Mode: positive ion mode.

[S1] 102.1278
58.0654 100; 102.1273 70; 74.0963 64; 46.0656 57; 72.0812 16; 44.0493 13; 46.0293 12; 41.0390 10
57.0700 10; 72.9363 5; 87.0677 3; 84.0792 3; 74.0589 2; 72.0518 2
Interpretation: Likely Triethylamine, CCN(CC)CC (C6H15N, [M+H]+).
Candidates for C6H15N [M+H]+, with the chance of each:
  80% Triethylamine, CCN(CC)CC
  20% not listed
Annotated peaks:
  102.1273 C6H16N+ (precursor)
  74.0963 C4H12N+ (loss of C2H4)
  72.0812 C4H10N+ (loss of C2H6)
  58.0654 C3H8N+ (loss of C3H8)
  57.0700 C4H9+ (loss of C2H7N)
  46.0656 C2H8N+ (loss of C4H8)
  44.0493 C2H6N+ (loss of C4H10)
  41.0390 C3H5+ (loss of C3H11N)

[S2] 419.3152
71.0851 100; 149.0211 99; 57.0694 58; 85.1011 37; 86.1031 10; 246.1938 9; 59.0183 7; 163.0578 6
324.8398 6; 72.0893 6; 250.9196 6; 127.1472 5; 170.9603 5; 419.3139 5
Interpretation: Tentative composition C26H43O4+. The call may need more than this one scan.
Annotated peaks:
  419.3139 C26H43O4+ (precursor)
  127.1472 C9H19+
  85.1011 C6H13+
  71.0851 C5H11+
  57.0694 C4H9+

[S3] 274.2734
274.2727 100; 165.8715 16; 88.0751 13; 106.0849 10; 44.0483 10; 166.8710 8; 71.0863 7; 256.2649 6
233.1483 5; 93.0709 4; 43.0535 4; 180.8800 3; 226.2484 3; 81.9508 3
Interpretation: By mass alone: 88.0751 C4H10NO+, 71.0863 C5H11+, 43.0535 C3H7+. No confident formula. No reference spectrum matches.

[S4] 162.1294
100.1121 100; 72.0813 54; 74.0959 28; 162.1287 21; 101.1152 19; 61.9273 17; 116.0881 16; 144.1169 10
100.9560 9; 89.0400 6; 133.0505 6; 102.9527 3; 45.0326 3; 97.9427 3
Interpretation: Losses from the precursor: C2H6O to 116.0881. By mass alone: 100.1121 C6H14N+, 74.0959 C4H12N+. No confident formula. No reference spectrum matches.

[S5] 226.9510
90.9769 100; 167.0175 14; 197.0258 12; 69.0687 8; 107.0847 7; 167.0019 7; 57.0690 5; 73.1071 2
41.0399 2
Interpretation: No confident formula. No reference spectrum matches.

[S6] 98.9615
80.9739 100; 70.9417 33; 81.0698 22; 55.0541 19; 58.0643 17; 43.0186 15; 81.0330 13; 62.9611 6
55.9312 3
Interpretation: Reads as inorganic or metal-containing ion.

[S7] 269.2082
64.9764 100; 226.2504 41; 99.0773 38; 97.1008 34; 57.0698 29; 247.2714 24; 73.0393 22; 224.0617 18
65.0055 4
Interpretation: By mass alone: 57.0698 C4H9+. No confident formula. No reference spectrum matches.

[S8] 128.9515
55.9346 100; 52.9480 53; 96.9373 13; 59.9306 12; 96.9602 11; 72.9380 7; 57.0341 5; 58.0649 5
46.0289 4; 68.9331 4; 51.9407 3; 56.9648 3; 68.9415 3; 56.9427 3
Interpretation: Reads as inorganic or metal-containing ion.

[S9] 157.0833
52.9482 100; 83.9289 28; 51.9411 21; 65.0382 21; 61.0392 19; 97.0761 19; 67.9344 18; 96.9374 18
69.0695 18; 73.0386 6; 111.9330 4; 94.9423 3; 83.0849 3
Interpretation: Reads as inorganic or metal-containing ion.

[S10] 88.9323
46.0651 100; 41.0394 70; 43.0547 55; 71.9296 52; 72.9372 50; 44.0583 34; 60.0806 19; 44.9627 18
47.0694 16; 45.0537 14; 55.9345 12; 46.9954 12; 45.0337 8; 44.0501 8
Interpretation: Reads as iron adduct ion (FeHO2+).

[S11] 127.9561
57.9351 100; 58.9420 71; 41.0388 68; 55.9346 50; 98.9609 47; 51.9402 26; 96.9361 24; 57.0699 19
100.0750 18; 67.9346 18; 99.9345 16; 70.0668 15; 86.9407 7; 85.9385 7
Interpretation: Reads as inorganic or metal-containing ion.

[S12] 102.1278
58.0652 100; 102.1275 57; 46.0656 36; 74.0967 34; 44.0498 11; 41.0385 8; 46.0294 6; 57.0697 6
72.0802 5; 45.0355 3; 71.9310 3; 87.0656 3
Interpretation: Likely Triethylamine, CCN(CC)CC (C6H15N, [M+H]+). Likely class: Organonitrogen compounds.
Candidates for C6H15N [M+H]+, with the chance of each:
  80% Triethylamine, CCN(CC)CC
  20% not listed
Annotated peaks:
  102.1275 C6H16N+ (precursor)
  74.0967 C4H12N+ (loss of C2H4)
  72.0802 C4H10N+ (loss of C2H6)
  58.0652 C3H8N+ (loss of C3H8)
  57.0697 C4H9+ (loss of C2H7N)
  46.0656 C2H8N+ (loss of C4H8)
  44.0498 C2H6N+ (loss of C4H10)
  41.0385 C3H5+ (loss of C3H11N)

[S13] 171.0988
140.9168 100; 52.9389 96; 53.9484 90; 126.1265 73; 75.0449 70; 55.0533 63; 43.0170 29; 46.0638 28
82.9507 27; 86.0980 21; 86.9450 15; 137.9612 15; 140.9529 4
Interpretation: By mass alone: 75.0449 C3H7O2+, 55.0533 C4H7+, 43.0170 C2H3O+. No confident formula. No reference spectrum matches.

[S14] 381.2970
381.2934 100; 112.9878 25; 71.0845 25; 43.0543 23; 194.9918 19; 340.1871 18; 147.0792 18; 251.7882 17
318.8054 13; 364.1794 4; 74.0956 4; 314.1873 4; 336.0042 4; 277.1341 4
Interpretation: By mass alone: 74.0956 C4H12N+, 71.0845 C5H11+, 43.0543 C3H7+. No confident formula. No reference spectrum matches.

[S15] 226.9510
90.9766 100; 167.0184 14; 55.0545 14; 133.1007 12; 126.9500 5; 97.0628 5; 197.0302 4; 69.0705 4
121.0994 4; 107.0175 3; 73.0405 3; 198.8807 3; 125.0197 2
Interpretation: No confident formula. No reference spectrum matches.

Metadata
Organism: Homo sapiens
Acquired on: 6545 Q-TOF LC/MS
Study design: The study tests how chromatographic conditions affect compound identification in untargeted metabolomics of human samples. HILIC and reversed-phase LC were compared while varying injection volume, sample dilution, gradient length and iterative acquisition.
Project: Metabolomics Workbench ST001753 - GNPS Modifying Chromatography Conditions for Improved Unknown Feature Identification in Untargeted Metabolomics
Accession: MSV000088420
